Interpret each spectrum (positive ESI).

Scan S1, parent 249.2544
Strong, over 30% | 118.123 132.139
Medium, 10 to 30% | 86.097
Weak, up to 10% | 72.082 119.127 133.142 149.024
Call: Low-mass fragments fit 132.139 C7H18NO+, 118.123 C6H16NO+. It comes off at 1137 s.

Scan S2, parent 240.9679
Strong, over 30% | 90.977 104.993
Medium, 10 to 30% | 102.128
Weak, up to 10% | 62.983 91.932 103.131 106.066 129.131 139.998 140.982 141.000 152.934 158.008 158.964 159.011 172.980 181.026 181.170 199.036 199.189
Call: Probably not a sample metabolite as such: salt cluster ion, C4H5O6Na4+. It comes off at 1135 s.

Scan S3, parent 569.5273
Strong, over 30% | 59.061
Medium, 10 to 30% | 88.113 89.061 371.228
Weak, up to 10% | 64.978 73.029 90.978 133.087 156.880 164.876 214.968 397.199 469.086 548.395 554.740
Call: Best ion formula, uncertain: C34H69N2O4+. Another ion of the same compound would help confirm this. It comes off at 1139 s.
Peaks: 59.061 C2H7N2+; 73.029 C3H5O2+; 88.113 C5H14N+

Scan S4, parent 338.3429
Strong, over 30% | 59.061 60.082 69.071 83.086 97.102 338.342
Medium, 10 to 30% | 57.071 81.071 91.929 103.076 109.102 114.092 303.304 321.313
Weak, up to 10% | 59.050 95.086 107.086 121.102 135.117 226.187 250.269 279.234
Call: Likely formula C22H43NO ([M+H]+, ion C22H44NO+). It comes off at 1137 s.
Peaks: 57.071 C4H9+; 59.050 C3H7O+; 60.082 C3H10N+; 69.071 C5H9+; 81.071 C6H9+; 83.086 C6H11+; 95.086 C7H11+; 97.102 C7H13+; 107.086 C8H11+; 109.102 C8H13+; 114.092 C6H12NO+; 121.102 C9H13+; 135.117 C10H15+; 303.304 C22H39+ (loss of H2O + NH3); 338.342 C22H44NO+ (precursor)

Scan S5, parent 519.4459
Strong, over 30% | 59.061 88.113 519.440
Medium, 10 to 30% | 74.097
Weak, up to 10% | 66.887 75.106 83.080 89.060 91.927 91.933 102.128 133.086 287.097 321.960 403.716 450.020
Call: Low-mass fragments fit 89.060 C4H9O2+, 88.113 C5H14N+, 74.097 C4H12N+, 59.061 C2H7N2+. It comes off at 1139 s.

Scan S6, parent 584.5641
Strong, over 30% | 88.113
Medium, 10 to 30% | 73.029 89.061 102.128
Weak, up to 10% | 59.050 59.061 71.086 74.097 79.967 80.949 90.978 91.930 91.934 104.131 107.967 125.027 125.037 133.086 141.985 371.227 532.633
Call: Low-mass fragments fit 102.128 C6H16N+, 89.061 C4H9O2+, 88.113 C5H14N+, 74.097 C4H12N+, 73.029 C3H5O2+. Tentative formulas, best first: C36H74NO4+, score 0.54. It comes off at 1130 s.

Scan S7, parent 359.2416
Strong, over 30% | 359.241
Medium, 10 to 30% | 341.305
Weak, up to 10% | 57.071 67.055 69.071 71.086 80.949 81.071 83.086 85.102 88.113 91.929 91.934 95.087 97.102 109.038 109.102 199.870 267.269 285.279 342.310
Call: Likely formula C17H36O6 ([M+Na]+, ion C17H36NaO6+). Another ion of the same compound would help confirm this. It comes off at 1133 s.
Peaks: 57.071 C4H9+; 67.055 C5H7+; 69.071 C5H9+; 71.086 C5H11+; 81.071 C6H9+; 83.086 C6H11+; 85.102 C6H13+; 95.087 C7H11+; 97.102 C7H13+; 109.102 C8H13+; 359.241 C17H36NaO6+ (precursor)

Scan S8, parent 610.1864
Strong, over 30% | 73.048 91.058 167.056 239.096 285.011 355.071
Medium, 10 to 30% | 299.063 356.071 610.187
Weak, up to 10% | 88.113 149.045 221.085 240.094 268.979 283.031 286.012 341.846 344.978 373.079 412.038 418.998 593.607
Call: Likely siloxane background ion. It comes off at 1126 s.

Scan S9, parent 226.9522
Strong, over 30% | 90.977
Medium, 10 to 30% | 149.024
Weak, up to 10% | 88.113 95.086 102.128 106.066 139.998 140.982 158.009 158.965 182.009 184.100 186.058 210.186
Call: Probably not a sample metabolite as such: salt cluster ion, C3HO4F3Na3+. It comes off at 1132 s.

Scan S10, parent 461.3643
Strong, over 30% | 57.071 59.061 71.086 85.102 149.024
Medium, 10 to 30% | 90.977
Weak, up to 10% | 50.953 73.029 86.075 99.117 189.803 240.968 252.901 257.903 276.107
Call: [M+H]+ of C29H48O4; a weak lead is CC(C)CCCCCCCCOC(=O)c1ccccc1C(=O)OCCCCCCCC(C)C or something close to it. Class: Benzene and substituted derivatives. It comes off at 1134 s.
Ranked candidates for C29H48O4 [M+H]+: CC(C)CCCCCCCCOC(=O)c1ccccc1C(=O)OCCCCCCCC(C)C (0.08); 1-O-decyl 2-O-undecyl benzene-1,2-dicarboxylate, CCCCCCCCCCCOC(=O)c1ccccc1C(=O)OCCCCCCCCCC (0.08); CC(C)CCCCCCCCCCOC(=O)c1ccccc1C(=O)OCCCCCC(C)C (0.05); 1-O-decyl 2-O-(9-methyldecyl) benzene-1,2-dicarboxylate, CCCCCCCCCCOC(=O)c1ccccc1C(=O)OCCCCCCCCC(C)C (0.04); 2-O-(8-methylnonyl) 1-O-undecyl benzene-1,2-dicarboxylate, CCCCCCCCCCCOC(=O)c1ccccc1C(=O)OCCCCCCCC(C)C (0.03); none of these (0.72)
Peaks: 57.071 C4H9+; 71.086 C5H11+; 73.029 C3H5O2+; 85.102 C6H13+; 99.117 C7H15+; 149.024 C8H5O3+

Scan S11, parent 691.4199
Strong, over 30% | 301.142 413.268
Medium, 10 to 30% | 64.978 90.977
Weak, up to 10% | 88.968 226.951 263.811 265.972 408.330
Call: Likely formula C40H60O8 ([M+Na]+, ion C40H60NaO8+). This scan alone may not settle the call. It comes off at 1138 s.
Ranked candidates for C40H60O8 [M+Na]+: CCC(C)C(=O)c1c(O)c(CC=C(C)C)c(O)c(C(CCCCC(C)C)c2c(O)c(CC=C(C)C)c(O)c(C(O)C(C)CC)c2O)c1O (in silico) (0.13); none of these (0.87)
Peaks: 301.142 C16H22NaO4+

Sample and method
Species: Homo sapiens
Mass spectrometer: Q-Exactive
Preparation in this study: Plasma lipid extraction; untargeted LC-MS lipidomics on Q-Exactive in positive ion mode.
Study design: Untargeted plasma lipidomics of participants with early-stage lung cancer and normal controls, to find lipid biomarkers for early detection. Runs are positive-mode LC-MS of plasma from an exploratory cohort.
Material: plasma
Clinical group: normal control
Method: positive mode LC-MS, Q-Exactive
Title: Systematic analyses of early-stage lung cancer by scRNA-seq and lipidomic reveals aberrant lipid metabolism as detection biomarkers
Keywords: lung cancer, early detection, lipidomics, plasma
